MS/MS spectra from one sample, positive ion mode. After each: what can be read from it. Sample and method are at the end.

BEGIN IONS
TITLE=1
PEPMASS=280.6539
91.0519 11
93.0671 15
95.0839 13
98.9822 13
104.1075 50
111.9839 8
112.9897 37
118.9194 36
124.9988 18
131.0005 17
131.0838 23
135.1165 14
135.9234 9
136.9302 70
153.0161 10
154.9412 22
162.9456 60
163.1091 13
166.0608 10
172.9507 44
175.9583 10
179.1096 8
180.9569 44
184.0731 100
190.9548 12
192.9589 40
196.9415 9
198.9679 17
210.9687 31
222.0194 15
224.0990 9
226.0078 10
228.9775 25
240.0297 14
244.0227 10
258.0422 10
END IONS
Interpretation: Reads as inorganic or metal-containing ion. RT 9.0 min.

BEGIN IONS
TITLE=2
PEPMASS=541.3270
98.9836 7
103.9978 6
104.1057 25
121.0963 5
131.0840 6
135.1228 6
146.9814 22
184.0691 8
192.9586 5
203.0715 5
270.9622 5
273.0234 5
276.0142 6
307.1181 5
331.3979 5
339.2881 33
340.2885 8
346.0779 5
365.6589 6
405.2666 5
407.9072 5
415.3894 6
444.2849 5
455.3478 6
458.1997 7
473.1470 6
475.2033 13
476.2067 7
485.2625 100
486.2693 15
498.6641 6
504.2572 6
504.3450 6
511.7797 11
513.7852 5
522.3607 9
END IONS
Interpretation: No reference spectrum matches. No confident formula. Losses from the precursor: C4H8 to 485.2625. Fragments with one fitting formula: 104.1057 C5H14NO+. Possible markers: 104.1057 (choline). RT 9.0 min.

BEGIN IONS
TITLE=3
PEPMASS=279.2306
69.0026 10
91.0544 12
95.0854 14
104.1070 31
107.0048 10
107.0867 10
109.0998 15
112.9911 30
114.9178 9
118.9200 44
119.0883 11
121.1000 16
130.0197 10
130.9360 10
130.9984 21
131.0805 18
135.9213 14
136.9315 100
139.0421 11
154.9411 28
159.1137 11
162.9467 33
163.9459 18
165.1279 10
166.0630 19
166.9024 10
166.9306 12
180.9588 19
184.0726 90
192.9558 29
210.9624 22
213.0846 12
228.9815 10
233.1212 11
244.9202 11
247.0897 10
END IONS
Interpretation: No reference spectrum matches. No confident formula. Fragments with one fitting formula: 165.1279 C11H17O+, 95.0854 C7H11+, 91.0544 C7H7+. RT 9.0 min.

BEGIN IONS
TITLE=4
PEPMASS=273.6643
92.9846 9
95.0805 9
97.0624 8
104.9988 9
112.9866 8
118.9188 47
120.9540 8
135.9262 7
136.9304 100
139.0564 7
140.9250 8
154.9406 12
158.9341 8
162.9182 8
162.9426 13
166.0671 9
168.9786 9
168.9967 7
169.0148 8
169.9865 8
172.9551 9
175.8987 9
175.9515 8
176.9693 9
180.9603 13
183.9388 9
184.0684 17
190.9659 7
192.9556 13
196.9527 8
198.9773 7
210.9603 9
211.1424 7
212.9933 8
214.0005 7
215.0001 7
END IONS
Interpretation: Reads as inorganic or metal-containing ion. This scan alone may not settle the call. RT 9.1 min.

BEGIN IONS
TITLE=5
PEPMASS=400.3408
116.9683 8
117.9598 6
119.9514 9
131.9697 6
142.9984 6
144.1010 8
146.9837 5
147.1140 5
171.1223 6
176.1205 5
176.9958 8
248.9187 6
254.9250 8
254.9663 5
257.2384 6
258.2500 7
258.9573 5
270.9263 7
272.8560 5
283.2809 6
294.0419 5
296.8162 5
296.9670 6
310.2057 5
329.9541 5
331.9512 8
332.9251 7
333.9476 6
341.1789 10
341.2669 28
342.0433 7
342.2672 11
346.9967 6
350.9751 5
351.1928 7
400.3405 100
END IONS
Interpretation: The ion is C23H46NO4+. RT 9.2 min.

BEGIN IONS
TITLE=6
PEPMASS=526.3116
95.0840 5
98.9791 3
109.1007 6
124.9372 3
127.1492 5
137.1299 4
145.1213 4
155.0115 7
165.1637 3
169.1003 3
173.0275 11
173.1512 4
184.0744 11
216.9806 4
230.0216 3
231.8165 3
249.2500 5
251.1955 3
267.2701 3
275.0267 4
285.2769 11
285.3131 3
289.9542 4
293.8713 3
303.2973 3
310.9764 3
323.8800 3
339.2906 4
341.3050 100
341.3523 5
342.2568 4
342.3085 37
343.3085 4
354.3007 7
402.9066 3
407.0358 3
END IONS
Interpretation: Tentatively the lipid LPS 18:0 (C24H48NO9P, [M+H]+). RT 9.3 min.
Peaks:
  95.0840 = C7H11+
  109.1007 = C8H13+
  184.0744 = C12H10NO+
  285.2769 = C18H37O2+
  341.3050 = C21H41O3+
  354.3007 = C21H40NO3+

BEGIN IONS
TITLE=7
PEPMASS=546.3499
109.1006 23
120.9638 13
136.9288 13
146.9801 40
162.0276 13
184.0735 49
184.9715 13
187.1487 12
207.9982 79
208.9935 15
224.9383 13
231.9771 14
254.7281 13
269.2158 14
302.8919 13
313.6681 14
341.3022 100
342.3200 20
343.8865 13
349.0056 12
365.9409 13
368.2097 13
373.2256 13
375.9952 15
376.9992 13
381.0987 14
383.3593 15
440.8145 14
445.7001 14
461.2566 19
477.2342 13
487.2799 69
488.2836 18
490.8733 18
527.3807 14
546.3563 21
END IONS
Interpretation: Tentatively the lipid LPC 18:0 or its isomer PC O-18:0 (C26H54NO7P, [M+Na]+). RT 9.3 min.

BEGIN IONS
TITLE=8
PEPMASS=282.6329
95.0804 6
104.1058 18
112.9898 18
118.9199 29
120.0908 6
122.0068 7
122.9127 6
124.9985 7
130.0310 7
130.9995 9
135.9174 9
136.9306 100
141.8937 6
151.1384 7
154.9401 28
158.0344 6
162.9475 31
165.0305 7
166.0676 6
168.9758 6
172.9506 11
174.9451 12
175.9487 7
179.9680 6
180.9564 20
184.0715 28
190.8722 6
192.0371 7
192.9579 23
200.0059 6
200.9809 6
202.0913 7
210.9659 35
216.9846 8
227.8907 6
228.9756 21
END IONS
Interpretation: Reads as inorganic or metal-containing ion. RT 9.5 min.

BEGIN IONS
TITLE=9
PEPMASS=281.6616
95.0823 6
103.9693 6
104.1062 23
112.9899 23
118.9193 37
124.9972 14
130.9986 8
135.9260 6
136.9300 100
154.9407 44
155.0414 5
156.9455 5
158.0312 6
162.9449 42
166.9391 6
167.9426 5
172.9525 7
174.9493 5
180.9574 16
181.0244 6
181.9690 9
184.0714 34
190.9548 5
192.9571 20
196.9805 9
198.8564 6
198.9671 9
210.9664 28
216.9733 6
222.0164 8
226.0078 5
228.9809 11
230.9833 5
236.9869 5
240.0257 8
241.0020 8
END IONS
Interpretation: Reads as inorganic or metal-containing ion. RT 9.5 min.

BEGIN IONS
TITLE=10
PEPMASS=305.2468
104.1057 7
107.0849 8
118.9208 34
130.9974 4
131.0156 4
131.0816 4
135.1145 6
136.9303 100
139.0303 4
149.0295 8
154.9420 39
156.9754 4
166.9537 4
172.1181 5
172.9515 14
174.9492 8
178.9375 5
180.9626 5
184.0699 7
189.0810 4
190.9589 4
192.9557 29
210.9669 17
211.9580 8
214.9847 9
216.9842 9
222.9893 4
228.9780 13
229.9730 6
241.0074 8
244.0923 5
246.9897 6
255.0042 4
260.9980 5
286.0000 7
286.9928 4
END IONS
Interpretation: Tentative composition C20H33O2+. Some main peaks are unassigned, so the spectrum may be mixed. RT 9.5 min.

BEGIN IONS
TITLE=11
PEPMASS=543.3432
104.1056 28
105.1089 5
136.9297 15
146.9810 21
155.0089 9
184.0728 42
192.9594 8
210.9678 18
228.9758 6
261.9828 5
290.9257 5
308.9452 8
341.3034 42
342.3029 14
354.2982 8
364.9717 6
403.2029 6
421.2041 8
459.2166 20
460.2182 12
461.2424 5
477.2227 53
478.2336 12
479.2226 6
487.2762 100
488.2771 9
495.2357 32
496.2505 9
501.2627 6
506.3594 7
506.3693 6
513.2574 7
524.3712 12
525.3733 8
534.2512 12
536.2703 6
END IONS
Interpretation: Tentative composition C24H52N2O9P+. Another ion of the same compound would help confirm this. RT 9.5 min.
Peaks:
  104.1056 = C5H14NO+
  184.0728 = C5H15NO4P+
  341.3034 = C21H41O3+
  354.2982 = C21H40NO3+
  487.2762 = C20H44N2O9P+ (loss of C4H8)

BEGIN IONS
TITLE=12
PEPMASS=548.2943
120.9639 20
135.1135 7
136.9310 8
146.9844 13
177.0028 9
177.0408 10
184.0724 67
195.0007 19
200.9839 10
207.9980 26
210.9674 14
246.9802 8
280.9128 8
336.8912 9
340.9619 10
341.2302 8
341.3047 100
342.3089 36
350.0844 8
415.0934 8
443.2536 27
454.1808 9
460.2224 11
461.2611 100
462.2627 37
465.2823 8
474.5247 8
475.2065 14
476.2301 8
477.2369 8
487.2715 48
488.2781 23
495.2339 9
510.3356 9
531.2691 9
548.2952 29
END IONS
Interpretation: Tentatively the lipid LPS 18:0 (C24H48NO9P, [M+Na]+). RT 9.6 min.
Peaks:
  146.9844 = C4H4O4P+
  207.9980 = C3H8NNaO6P+
  341.3047 = C21H41O3+
  475.2065 = C20H37NaO9P+ (loss of C4H11N)
  531.2691 = C24H45NaO9P+ (loss of NH3)
  548.2952 = precursor

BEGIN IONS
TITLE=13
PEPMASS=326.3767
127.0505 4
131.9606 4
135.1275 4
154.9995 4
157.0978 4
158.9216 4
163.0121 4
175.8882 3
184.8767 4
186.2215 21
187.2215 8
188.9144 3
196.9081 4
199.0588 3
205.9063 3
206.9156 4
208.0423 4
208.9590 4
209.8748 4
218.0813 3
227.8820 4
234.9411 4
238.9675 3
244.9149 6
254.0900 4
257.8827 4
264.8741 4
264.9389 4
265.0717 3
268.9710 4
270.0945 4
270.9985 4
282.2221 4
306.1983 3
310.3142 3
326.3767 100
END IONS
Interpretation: Tentative composition C22H48N+. RT 10.2 min.

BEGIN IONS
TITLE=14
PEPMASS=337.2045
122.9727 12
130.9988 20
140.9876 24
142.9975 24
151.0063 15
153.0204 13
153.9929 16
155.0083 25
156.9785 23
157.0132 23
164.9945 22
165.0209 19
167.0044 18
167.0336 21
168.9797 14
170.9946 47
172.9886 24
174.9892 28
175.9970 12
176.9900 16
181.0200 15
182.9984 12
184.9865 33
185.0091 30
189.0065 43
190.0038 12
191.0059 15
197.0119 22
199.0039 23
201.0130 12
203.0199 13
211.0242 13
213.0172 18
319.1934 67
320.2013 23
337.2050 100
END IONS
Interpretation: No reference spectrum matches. No confident formula. Losses from the precursor: H2O to 319.1934. RT 11.0 min.

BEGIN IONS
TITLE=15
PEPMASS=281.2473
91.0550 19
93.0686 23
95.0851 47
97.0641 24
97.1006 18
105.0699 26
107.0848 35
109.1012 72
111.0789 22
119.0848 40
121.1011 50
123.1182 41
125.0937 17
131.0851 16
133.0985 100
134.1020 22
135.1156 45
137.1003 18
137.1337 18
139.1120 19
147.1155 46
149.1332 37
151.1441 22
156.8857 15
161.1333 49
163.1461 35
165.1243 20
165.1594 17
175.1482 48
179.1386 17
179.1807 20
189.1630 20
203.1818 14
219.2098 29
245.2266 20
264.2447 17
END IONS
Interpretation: The ion is C18H33O2+. This scan alone may not settle the call. RT 11.0 min.

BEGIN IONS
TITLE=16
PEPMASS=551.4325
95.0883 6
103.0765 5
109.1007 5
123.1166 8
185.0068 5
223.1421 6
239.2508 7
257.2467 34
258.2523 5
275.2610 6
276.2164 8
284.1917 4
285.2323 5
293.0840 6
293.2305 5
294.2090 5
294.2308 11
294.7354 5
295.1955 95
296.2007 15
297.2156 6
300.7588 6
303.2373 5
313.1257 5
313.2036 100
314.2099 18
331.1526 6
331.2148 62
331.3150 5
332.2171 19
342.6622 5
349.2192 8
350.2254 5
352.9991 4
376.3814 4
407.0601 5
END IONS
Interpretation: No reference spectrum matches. No confident formula. Fragments with one fitting formula: 123.1166 C9H15+, 109.1007 C8H13+. RT 11.3 min.

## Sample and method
Source: Mus musculus
MS platform: maXis
Preparation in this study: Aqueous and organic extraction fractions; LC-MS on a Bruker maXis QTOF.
This injection: extract: aqueous
Study: Mouse dataset
Repository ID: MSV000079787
